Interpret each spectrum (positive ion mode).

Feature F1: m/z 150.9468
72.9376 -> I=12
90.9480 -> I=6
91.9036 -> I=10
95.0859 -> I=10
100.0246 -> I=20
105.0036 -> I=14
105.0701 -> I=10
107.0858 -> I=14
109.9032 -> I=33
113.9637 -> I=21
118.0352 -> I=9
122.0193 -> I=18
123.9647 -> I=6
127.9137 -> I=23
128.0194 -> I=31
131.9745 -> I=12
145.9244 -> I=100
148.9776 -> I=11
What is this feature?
Not annotated. Observed at 6.9 min.

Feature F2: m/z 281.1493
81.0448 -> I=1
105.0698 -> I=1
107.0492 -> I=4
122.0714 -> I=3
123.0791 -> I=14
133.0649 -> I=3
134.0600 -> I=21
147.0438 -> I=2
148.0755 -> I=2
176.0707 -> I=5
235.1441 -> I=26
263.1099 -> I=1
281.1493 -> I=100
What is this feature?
Tentative composition C14H21N2O4+. Likely class: Carboxylic acids and derivatives. Confidence 0.90. Observed at 6.1 min.
Peaks: 81.0448: C4H5N2+ | 105.0698: C8H9+ loss of C6H12N2O4 | 107.0492: C7H7O+ loss of C7H14N2O3 | 133.0649: C9H9O+ loss of C5H12N2O3 | 134.0600: C8H8NO+ loss of C6H13NO3 | 147.0438: C9H7O2+ loss of C5H14N2O2 | 148.0755: C9H10NO+ loss of C5H11NO3 | 176.0707: C10H10NO2+ loss of C4H11NO2 | 235.1441: C13H19N2O2+ loss of CH2O2 | 281.1493: precursor
Structure candidates for C14H20N2O4 [M+H]+, most likely first: CCC(C)C(N=Cc1c(CO)cnc(C)c1O)C(=O)O 0.09 | Val-Tyr, CC(C)C(N)C(=O)NC(Cc1ccc(O)cc1)C(=O)O 0.03 | something else 0.88

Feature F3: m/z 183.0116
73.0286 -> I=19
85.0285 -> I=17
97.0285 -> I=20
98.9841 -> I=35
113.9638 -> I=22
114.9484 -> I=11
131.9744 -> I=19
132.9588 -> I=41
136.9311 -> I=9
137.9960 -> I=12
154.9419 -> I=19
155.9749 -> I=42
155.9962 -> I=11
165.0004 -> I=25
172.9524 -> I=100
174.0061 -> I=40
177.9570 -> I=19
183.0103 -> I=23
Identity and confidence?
Mass differences fit H2O to 165.0004, C5H8 to 114.9484. Low-mass fragments fit 97.0285 C5H5O2+, 85.0285 C4H5O2+. Observed at 4.8 min.

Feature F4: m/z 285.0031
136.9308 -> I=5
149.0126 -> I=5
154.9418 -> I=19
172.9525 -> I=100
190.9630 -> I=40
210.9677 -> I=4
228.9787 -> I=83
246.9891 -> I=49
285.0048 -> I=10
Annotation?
Likely inorganic or metal-containing ion. Confidence 0.80. Observed at 5.4 min.

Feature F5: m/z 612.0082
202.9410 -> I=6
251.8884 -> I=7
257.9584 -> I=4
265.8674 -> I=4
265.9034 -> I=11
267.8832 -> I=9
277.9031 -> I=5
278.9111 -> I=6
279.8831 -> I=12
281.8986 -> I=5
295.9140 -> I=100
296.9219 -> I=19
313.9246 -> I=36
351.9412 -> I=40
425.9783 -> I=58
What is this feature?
Likely inorganic or metal-containing ion. Confidence 0.80. Observed at 6.8 min.

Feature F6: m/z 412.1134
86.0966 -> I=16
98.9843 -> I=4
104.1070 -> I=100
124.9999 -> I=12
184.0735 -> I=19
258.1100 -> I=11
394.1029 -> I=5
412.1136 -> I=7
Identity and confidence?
Low-mass fragments fit 104.1070 C5H14NO+, 86.0966 C5H12N+. Often a marker: 104.1070 (choline); isomers are possible. Candidate ion formulas, none certain: C16H24NNaO8P+ (88% of fragment height); C11H28NO11P2+ (88% of fragment height). Observed at 4.6 min.

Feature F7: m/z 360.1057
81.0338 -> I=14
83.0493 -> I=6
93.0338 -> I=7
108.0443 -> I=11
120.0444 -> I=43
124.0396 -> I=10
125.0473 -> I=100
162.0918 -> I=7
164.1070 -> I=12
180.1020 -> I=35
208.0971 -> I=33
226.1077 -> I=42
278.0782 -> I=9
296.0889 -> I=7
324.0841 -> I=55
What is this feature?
Mass differences fit 2 H2O to 324.0841. Low-mass fragments fit 164.1070 C10H14NO+, 124.0396 C6H6NO2+, 108.0443 C6H6NO+, 93.0338 C6H5O+, 83.0493 C5H7O+, 81.0338 C5H5O+. Candidate ion formulas, none certain: C16H19NNaO7+ (100% of fragment height). Observed at 6.1 min.

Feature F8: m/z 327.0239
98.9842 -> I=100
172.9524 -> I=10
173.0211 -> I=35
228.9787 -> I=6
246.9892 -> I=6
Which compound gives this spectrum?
Tentative composition C6H17O11P2+. Confidence 0.73. Observed at 5.2 min.
Peaks: 98.9842: H4O4P+ | 173.0211: C3H10O6P+ loss of C3H7O5P
Structure candidates for C6H16O11P2 [M+H]+, most likely first: O=P(O)(O)OCC(O)COP(=O)(O)OCC(O)CO 0.29 | O=P(O)(O)OCC(CO)OP(=O)(O)OCC(O)CO 0.22 | something else 0.49

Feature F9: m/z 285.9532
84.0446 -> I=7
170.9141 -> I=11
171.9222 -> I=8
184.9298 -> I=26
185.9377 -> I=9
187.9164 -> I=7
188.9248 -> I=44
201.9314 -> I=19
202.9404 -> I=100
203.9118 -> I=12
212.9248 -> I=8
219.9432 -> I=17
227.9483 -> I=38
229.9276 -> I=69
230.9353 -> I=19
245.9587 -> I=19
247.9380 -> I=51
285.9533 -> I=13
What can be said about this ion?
Probably not a sample metabolite as such: iron adduct ion, FeC6H11O7Cl+. Confidence 0.91. Observed at 6.8 min.

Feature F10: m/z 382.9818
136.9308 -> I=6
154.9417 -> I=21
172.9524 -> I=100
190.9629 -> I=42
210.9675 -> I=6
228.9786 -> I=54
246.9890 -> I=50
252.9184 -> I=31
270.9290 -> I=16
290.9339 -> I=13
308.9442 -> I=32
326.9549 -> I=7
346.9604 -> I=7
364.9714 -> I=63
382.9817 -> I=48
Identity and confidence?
Likely inorganic or metal-containing ion. Confidence 0.80. Observed at 5.3 min.

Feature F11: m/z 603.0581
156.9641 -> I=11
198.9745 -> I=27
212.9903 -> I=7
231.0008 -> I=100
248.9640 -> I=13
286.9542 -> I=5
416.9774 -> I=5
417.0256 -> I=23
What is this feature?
Likely inorganic or metal-containing ion. Confidence 0.65. Observed at 6.8 min.

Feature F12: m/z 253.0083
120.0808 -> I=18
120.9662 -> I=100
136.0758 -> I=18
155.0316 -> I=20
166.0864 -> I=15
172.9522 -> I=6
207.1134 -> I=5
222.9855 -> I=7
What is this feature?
Mass differences fit H3PO4 to 155.0316, C5H8O4 to 120.9662. Observed at 5.6 min.

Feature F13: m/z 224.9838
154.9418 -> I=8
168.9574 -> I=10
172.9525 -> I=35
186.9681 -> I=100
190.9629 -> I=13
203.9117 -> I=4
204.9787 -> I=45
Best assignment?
Likely inorganic or metal-containing ion. Confidence 0.80. Observed at 6.7 min.

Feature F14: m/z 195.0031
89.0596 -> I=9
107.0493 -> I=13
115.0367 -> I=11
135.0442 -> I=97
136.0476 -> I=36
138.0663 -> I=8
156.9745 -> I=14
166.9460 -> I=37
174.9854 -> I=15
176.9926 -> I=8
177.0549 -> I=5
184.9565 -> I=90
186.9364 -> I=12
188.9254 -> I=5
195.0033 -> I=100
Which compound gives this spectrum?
Probably not a sample metabolite as such: calcium adduct ion, CaC7H9NOS+. Confidence 0.55. Observed at 5.4 min.

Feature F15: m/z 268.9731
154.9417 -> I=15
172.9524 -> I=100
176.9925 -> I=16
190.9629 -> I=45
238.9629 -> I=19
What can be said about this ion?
Likely inorganic or metal-containing ion. Confidence 0.65. Observed at 5.6 min.

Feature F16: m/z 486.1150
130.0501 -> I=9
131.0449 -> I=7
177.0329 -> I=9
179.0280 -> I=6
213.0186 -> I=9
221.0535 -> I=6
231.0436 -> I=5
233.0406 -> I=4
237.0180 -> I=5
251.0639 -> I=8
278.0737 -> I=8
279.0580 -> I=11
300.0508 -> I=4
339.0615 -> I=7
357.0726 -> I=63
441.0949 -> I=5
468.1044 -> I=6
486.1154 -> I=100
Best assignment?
Ion C17H25N3NaO10S+, likely [M+Na]+ of C17H25N3O10S; structure open. Likely class: Carboxylic acids and derivatives. Another ion of the same compound would help confirm this. Confidence 0.87. Observed at 5.0 min.
Peaks: 130.0501: C5H8NO3+ | 131.0449: C4H7N2O3+ | 221.0535: C8H10N2NaO4+ | 339.0615: C12H16N2NaO6S+ loss of C5H9NO4 | 357.0726: C12H18N2NaO7S+ loss of C5H7NO3 | 441.0949: C16H22N2NaO9S+ loss of CH3NO | 468.1044: C17H23N3NaO9S+ loss of H2O | 486.1154: precursor

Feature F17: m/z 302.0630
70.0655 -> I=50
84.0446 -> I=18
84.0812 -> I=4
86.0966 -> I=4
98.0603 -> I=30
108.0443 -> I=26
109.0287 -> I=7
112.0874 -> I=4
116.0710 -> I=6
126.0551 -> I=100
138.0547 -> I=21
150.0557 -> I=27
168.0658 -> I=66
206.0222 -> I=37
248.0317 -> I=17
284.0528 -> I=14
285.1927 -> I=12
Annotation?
Tentatively N-Acetyl-D-Glucosamine 6-Phosphate, CC(=O)NC1C(O)OC(COP(=O)(O)O)C(O)C1O (C8H16NO9P, [M+H]+). Likely class: Organooxygen compounds. Confidence 0.70. Observed at 6.0 min.
Peaks: 70.0655: C4H8N+ | 84.0446: C4H6NO+ | 84.0812: C5H10N+ | 86.0966: C5H12N+ | 98.0603: C5H8NO+ | 108.0443: C6H6NO+ loss of C2H11O8P | 109.0287: C6H5O2+ loss of C2H12NO7P | 116.0710: C5H10NO2+ loss of C3H7O7P | 126.0551: C6H8NO2+ loss of C2H9O7P | 138.0547: C7H8NO2+ loss of CH9O7P | 150.0557: C8H8NO2+ loss of H9O7P | 206.0222: C6H9NO5P+ loss of C2H8O4 | 248.0317: C8H11NO6P+ loss of 3 H2O | 284.0528: C8H15NO8P+ loss of H2O
Structure candidates for C8H16NO9P [M+H]+, most likely first: N-Acetyl-D-Glucosamine 6-Phosphate, CC(=O)NC1C(O)OC(COP(=O)(O)O)C(O)C1O 0.70 | CC(=O)NC(C=O)C(O)C(O)C(O)COP(=O)(O)O 0.03 | something else 0.27

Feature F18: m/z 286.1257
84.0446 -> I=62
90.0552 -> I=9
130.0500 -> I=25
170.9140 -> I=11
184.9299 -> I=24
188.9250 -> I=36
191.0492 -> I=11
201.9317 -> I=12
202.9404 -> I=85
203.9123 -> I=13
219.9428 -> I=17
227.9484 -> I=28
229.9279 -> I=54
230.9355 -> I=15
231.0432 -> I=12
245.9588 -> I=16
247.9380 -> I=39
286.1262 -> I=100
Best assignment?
Low-mass fragments fit 130.0500 C5H8NO3+, 90.0552 C3H8NO2+, 84.0446 C4H6NO+. Often a marker: 84.0446 (glutamate or glutamine fragment); isomers are possible. Observed at 6.6 min.

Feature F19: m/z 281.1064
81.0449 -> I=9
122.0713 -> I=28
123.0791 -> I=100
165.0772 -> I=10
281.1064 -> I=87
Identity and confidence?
Tentatively Cc1ncc(Cn2c(C)c(CCO)sc2=O)c(N)n1 (C12H16N4O2S, [M+H]+). Confidence 0.66. Observed at 6.4 min.
Peaks: 81.0449: C4H5N2+ | 122.0713: C6H8N3+ loss of C6H9NO2S | 123.0791: C6H9N3+• | 165.0772: C7H9N4O+ loss of C5H8OS | 281.1064: precursor
Structure candidates for C12H16N4O2S [M+H]+, most likely first: Cc1ncc(Cn2c(C)c(CCO)sc2=O)c(N)n1 0.66 | something else 0.34

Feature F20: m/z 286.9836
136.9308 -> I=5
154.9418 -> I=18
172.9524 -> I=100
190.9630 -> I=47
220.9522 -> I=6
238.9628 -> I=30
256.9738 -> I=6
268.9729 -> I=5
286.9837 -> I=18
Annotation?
Likely inorganic or metal-containing ion. Confidence 0.65. Observed at 5.5 min.

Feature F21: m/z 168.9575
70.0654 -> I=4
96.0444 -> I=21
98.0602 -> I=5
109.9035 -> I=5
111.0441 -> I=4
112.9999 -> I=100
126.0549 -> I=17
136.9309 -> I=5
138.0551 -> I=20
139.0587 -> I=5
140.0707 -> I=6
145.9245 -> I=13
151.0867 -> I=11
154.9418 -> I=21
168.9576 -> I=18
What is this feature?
Unassigned. Observed at 6.9 min.

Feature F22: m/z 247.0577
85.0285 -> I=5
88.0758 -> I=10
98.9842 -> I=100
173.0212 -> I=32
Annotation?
Likely glycero-3-phospho-(1'-glycerol), O=P(O)(OCC(O)CO)OCC(O)CO (C6H15O8P, [M+H]+). Confidence 0.71. Observed at 5.6 min.
Peaks: 85.0285: C4H5O2+ loss of C2H11O6P | 98.9842: H4O4P+ loss of C6H12O4 | 173.0212: C3H10O6P+ loss of C3H6O2
Structure candidates for C6H15O8P [M+H]+, most likely first: glycero-3-phospho-(1'-glycerol), O=P(O)(OCC(O)CO)OCC(O)CO 0.71 | O=P(O)(OCC(O)CO)OC(CO)CO 0.04 | something else 0.25

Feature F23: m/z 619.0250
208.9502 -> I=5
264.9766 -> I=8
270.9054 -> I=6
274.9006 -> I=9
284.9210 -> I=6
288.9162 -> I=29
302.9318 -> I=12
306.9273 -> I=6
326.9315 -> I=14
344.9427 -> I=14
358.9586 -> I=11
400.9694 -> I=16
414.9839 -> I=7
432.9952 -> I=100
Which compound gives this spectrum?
Likely inorganic or metal-containing ion. Confidence 0.65. Observed at 6.8 min.

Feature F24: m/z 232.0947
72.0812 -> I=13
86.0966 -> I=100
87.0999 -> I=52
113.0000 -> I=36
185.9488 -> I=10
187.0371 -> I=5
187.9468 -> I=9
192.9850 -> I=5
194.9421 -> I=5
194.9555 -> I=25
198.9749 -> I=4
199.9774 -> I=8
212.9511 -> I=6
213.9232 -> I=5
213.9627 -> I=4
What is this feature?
Low-mass fragments fit 86.0966 C5H12N+, 72.0812 C4H10N+. Often a marker: 86.0966 (leucine or isoleucine immonium); isomers are possible. Observed at 6.8 min.

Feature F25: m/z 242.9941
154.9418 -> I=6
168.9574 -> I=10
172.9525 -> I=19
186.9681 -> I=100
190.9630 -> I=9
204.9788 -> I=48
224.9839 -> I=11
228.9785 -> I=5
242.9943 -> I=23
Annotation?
Likely inorganic or metal-containing ion. Confidence 0.80. Observed at 6.8 min.

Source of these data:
Source: Ampelomyces
Mass spectrometer: Q Exactive
Preparation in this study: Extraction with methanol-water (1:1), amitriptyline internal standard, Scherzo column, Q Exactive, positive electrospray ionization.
Extract: methanol-water (1:1)
Time: 24 h
Method: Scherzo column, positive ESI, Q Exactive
Material: fungal Mycelia
Data set: Tomato Endophyte Positive Mode
